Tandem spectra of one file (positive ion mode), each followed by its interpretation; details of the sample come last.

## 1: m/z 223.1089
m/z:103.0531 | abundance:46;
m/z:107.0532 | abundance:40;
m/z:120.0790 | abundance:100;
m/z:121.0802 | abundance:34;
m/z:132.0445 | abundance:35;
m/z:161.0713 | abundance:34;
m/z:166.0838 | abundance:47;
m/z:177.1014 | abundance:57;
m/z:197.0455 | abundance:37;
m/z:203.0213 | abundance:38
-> Ion C11H15N2O3+, likely [M+H]+ of C11H14N2O3; structure open. Much of the strong signal is not assigned to this ion. RT = 0.6 min

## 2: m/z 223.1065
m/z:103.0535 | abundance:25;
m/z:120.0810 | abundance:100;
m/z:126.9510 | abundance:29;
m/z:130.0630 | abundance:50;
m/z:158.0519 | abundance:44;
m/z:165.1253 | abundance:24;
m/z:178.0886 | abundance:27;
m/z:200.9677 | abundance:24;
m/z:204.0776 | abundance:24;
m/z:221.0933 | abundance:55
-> Ion formula C11H15N2O3+; adduct and structure open. This scan alone may not settle the call. Much of the strong signal is not assigned to this ion. RT = 0.5 min

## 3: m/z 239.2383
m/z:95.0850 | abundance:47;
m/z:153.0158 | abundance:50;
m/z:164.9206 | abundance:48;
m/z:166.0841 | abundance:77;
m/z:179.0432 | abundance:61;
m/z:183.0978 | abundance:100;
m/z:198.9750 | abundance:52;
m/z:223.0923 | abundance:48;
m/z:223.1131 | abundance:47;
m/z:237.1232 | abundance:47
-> Ion formula probably C16H31O+. Much of the strong signal is not assigned to this ion. RT = 1.1 min

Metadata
Source: Homo sapiens
Instrument: maXis
Study design: Skin swabs from many body sites of two healthy volunteers were analysed by LC-MS/MS to map the molecular composition of the skin surface in 3D. Beauty products used by the subjects and blanks are also included.
Method: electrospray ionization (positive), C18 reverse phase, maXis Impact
Material: skin swab
Clinical group: healthy
Extract: ethanol-water (1:1)
Data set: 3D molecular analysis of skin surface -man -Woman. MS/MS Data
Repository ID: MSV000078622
